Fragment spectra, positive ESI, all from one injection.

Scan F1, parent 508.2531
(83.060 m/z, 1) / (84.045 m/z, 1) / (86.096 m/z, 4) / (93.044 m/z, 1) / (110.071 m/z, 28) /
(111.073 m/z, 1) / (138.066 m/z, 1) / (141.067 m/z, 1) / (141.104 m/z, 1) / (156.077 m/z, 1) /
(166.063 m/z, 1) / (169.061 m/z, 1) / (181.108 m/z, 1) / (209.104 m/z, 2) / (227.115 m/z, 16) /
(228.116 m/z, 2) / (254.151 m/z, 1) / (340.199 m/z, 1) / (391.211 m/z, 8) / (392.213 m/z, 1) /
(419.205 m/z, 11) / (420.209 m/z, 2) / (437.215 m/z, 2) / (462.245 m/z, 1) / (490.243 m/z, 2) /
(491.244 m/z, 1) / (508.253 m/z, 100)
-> Likely formula C22H33N7O7 ([M+H]+, ion C22H34N7O7+). Likely class: Polypeptides. (p = 0.89). It comes off at 115 s.
Annotated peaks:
  508.253 = precursor
  490.243 = C22H32N7O6+
  437.215 = C19H29N6O6+
  209.104 = C9H13N4O2+
  110.071 = C5H8N3+
  86.096 = C5H12N+
  83.060 = C4H7N2+
Ranked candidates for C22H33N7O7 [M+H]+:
  CC(C)CC(NC(=O)CNC(=O)C1CCC(=O)N1)C(=O)NC(Cc1cnc[nH]1)C(=O)NC(C)C(=O)O (in silico), p=0.12
  CCC(C)C(NC(=O)CNC(=O)C1CCC(=O)N1)C(=O)NC(Cc1cnc[nH]1)C(=O)NC(C)C(=O)O (in silico), p=0.07
  none of these, p=0.81

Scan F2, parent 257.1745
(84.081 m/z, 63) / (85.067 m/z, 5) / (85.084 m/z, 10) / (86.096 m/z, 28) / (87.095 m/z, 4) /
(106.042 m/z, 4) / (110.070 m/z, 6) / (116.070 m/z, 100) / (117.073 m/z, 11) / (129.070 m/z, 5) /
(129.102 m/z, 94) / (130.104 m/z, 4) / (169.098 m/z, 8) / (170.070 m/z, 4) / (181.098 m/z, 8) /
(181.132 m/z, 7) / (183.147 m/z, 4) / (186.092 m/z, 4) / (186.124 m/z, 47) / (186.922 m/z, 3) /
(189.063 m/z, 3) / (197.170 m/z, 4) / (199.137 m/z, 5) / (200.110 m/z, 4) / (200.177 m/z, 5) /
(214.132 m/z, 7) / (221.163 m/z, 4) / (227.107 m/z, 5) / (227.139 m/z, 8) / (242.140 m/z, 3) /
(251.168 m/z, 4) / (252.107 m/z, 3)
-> Fragments with one fitting formula: 86.096 C5H12N+, 84.081 C5H10N+. Possible markers: 86.096 (leucine or isoleucine immonium), 84.081 (lysine or pipecolate immonium). It comes off at 116 s.

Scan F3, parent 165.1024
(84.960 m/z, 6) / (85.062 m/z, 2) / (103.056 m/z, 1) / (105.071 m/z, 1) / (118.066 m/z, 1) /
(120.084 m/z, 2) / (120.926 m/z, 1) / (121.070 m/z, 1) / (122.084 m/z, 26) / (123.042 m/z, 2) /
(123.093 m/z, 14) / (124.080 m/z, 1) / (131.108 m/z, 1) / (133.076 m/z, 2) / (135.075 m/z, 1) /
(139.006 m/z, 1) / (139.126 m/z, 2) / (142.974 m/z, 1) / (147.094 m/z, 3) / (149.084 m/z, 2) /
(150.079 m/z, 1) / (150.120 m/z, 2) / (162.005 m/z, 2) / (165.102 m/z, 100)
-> Likely formula C9H12N2O ([M+H]+, ion C9H13N2O+). Likely class: Diazines. A better scan would help confirm this. (p = 0.93). It comes off at 116 s.
Annotated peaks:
  165.102 = precursor
  133.076 = C8H9N2+
  123.093 = C7H11N2+
  118.066 = C8H8N+
  105.071 = C8H9+

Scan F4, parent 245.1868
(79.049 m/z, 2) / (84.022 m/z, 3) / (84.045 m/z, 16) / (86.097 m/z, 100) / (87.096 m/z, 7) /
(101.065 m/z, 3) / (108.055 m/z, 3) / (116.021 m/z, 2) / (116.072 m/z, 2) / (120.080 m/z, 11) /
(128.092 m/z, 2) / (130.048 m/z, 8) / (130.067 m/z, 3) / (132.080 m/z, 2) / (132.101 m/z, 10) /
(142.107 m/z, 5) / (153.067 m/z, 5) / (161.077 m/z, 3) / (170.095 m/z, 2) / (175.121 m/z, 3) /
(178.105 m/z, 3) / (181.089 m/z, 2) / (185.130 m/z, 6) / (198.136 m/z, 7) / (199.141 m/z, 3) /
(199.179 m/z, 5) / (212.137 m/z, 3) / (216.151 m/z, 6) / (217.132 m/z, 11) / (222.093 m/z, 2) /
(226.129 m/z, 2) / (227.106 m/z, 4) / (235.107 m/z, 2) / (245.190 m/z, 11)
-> Likely H-Ile-Leu-OH, CCC(C)C(N)C(=O)NC(CC(C)C)C(=O)O or a close isomer (C12H24N2O3, [M+H]+). Likely class: Carboxylic acids and derivatives. (p = 0.73). It comes off at 117 s.
Annotated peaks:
  199.179 = C11H23N2O+
  132.101 = C6H14NO2+
  130.048 = C5H8NO3+
  120.080 = C8H10N+
  86.097 = C5H12N+
  84.045 = C4H6NO+
Ranked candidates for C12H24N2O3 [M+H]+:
  Leucylleucine, CC(C)CC(N)C(=O)NC(CC(C)C)C(=O)O, p=0.30
  H-Leu-Ile-OH, CCC(C)C(NC(=O)C(N)CC(C)C)C(=O)O, p=0.08
  H-Ile-Leu-OH, CCC(C)C(N)C(=O)NC(CC(C)C)C(=O)O, p=0.06
  Isoleucylisoleucine, CCC(C)C(N)C(=O)NC(C(=O)O)C(C)CC, p=0.04
  none of these, p=0.52

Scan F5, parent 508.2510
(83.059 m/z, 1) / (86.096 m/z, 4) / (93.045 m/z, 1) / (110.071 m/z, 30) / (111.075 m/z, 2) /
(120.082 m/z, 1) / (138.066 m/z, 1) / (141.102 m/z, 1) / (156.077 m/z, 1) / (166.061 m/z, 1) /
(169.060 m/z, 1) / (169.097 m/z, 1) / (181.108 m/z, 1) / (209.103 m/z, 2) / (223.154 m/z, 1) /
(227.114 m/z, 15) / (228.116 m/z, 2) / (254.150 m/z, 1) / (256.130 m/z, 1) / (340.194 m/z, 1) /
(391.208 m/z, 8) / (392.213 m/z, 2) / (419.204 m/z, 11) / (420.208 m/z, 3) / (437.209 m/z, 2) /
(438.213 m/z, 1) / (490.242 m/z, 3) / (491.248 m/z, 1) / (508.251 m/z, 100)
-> Likely formula C22H33N7O7 ([M+H]+, ion C22H34N7O7+). Likely class: Polypeptides. (p = 0.89). It comes off at 117 s.
Annotated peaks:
  508.251 = precursor
  490.242 = C22H32N7O6+
  437.209 = C19H29N6O6+
  419.204 = C19H27N6O5+
  391.208 = C18H27N6O4+
  110.071 = C5H8N3+
  86.096 = C5H12N+
  83.059 = C4H7N2+
Ranked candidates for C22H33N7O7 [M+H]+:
  CC(C)CC(NC(=O)CNC(=O)C1CCC(=O)N1)C(=O)NC(Cc1cnc[nH]1)C(=O)NC(C)C(=O)O (in silico), p=0.12
  CCC(C)C(NC(=O)CNC(=O)C1CCC(=O)N1)C(=O)NC(Cc1cnc[nH]1)C(=O)NC(C)C(=O)O (in silico), p=0.07
  none of these, p=0.81

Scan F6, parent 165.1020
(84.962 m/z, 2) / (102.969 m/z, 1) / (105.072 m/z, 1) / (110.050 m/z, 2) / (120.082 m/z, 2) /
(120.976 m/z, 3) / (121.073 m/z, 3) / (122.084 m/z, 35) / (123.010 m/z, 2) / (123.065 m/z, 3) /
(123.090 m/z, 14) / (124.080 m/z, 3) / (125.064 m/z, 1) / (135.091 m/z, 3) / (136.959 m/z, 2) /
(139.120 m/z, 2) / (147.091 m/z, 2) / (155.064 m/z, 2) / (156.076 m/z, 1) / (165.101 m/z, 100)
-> Likely formula C9H12N2O ([M+H]+, ion C9H13N2O+). Likely class: Diazines. A better scan would help confirm this. (p = 0.91). It comes off at 118 s.
Annotated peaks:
  165.101 = precursor
  147.091 = C9H11N2+
  135.091 = C8H11N2+

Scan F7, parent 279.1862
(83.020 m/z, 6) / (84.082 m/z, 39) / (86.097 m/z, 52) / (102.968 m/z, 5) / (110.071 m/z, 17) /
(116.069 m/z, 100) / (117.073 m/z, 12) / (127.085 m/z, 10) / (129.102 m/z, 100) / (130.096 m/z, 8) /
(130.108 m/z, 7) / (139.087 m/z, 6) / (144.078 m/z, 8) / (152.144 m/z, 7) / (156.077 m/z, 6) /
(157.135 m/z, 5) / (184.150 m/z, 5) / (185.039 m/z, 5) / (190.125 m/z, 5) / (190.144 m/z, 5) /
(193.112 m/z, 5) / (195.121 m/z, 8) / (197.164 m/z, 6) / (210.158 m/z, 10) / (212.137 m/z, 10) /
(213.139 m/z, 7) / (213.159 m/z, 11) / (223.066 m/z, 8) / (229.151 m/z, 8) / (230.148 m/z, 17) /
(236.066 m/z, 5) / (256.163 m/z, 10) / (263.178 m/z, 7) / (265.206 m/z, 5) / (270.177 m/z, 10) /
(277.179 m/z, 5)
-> Fragments with one fitting formula: 152.144 C10H18N+, 130.096 C5H12N3O+, 116.069 C5H10NO2+, 86.097 C5H12N+, 84.082 C5H10N+. Possible markers: 86.097 (leucine or isoleucine immonium), 84.082 (lysine or pipecolate immonium). It comes off at 118 s.

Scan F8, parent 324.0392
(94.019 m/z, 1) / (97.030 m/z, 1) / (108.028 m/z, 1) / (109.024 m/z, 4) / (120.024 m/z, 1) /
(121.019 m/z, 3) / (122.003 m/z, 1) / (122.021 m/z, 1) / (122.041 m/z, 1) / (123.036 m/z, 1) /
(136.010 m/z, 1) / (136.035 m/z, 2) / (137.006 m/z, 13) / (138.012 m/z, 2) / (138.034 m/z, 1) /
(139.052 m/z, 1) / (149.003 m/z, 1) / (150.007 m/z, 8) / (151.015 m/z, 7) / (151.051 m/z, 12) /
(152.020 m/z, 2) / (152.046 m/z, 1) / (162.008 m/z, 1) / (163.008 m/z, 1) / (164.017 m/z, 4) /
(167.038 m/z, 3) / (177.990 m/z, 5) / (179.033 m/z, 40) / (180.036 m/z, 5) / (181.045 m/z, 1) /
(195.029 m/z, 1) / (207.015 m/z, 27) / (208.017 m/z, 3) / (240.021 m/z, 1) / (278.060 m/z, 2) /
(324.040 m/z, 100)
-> No annotation. It comes off at 180 s.

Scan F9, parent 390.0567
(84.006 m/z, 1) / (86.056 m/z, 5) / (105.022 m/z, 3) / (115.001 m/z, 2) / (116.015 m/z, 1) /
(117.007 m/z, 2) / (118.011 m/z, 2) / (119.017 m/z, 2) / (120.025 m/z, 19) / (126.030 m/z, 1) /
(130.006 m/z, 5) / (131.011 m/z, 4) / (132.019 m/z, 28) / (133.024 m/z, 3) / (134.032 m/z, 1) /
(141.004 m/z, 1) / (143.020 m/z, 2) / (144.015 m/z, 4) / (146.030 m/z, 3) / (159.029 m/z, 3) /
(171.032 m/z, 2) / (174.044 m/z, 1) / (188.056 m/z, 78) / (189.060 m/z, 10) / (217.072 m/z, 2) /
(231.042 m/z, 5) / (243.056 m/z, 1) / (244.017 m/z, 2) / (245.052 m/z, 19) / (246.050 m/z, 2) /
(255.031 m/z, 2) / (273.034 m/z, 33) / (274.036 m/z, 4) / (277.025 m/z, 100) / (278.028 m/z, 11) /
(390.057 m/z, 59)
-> Formula candidates: C17H16N3O4S2+ (score 0.28, explains 97%). It comes off at 187 s.

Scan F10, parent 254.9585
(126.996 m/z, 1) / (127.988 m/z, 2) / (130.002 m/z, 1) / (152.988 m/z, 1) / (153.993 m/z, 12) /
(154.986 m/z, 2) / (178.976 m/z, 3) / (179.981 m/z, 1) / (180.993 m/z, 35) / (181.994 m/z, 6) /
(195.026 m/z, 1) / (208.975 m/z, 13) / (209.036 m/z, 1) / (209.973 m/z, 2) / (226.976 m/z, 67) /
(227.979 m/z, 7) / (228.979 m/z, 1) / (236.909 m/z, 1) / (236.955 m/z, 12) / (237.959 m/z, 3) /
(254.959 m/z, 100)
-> Reads as inorganic or metal-containing ion. (p = 0.80). It comes off at 190 s.

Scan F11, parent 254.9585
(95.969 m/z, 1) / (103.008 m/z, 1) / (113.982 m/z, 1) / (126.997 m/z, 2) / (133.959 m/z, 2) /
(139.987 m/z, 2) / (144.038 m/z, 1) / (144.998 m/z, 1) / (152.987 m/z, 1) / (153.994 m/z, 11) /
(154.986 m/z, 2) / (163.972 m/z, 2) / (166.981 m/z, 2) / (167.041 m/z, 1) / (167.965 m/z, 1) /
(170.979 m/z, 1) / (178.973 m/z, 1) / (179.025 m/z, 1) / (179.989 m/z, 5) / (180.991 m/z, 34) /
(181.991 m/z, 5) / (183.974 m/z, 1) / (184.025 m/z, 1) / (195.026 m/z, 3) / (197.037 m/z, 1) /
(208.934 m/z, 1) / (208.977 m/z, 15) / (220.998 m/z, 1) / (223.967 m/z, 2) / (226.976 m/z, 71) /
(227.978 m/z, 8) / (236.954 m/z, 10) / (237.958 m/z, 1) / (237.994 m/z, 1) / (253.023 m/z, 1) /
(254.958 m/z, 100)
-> Reads as inorganic or metal-containing ion. (p = 0.80). It comes off at 191 s.

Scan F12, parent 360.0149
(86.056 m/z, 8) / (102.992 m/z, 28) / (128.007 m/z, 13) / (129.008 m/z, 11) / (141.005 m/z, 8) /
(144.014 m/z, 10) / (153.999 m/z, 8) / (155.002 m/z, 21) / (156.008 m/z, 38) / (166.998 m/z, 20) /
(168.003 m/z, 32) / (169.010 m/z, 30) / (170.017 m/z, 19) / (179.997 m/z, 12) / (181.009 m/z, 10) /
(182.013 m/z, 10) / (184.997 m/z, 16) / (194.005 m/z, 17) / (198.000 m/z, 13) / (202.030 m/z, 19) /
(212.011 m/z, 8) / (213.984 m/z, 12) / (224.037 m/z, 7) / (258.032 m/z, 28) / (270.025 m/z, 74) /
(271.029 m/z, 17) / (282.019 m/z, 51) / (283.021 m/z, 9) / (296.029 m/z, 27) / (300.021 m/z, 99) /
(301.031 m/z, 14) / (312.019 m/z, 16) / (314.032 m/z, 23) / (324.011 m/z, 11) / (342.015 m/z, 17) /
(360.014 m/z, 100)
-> No confident match or formula. It comes off at 192 s.

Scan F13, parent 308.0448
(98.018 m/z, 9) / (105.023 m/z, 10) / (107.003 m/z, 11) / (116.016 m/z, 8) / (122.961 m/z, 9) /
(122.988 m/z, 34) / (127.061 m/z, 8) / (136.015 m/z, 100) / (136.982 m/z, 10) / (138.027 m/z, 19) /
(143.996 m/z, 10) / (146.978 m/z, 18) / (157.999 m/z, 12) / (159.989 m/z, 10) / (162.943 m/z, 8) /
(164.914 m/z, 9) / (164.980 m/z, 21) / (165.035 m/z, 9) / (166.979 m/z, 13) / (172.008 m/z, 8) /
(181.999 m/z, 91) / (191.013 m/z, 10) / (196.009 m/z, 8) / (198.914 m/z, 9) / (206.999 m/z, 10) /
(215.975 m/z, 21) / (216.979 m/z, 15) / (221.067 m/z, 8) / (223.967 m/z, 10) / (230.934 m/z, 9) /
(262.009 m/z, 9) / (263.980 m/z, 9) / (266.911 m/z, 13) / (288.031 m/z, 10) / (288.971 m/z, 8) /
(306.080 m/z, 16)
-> Losses from the precursor: C3H9NO2 to 216.979. It comes off at 197 s.

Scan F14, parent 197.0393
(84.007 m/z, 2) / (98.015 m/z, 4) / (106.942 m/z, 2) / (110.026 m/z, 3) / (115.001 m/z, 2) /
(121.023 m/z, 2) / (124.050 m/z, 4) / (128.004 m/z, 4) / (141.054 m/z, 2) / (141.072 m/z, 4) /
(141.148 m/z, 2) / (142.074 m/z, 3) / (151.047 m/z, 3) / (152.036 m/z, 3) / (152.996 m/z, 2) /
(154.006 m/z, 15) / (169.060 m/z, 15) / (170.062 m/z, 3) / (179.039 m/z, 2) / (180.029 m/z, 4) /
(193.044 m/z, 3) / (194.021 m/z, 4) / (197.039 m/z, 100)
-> Fragments with one fitting formula: 115.001 C4H3O4+. It comes off at 205 s.

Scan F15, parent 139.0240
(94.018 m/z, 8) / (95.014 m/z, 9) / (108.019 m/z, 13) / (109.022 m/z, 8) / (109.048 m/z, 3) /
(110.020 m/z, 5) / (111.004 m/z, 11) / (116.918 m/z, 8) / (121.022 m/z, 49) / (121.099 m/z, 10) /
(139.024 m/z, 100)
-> Tentative composition C4H3N4O2+. A better scan would help confirm this. It comes off at 206 s.

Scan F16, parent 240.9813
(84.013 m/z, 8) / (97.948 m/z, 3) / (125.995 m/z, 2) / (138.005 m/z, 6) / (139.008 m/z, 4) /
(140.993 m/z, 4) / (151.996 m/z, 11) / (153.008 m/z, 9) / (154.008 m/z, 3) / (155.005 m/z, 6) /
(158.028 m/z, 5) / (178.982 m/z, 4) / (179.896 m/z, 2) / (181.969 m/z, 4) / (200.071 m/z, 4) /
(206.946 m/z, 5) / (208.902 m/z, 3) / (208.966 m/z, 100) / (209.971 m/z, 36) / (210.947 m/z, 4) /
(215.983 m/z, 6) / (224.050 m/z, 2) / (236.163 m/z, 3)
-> Reads as inorganic or metal-containing ion. (p = 0.80). It comes off at 222 s.

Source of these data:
Study organism: Escherichia coli
Mass spectrometer: maXis 4G
Preparation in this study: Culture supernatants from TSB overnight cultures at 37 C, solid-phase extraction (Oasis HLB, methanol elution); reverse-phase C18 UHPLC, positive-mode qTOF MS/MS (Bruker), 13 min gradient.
Extract: solid-phase extraction, methanol eluate
Material: culture supernatant
Medium: tryptic soy broth
Title: AMG Bloom Attack
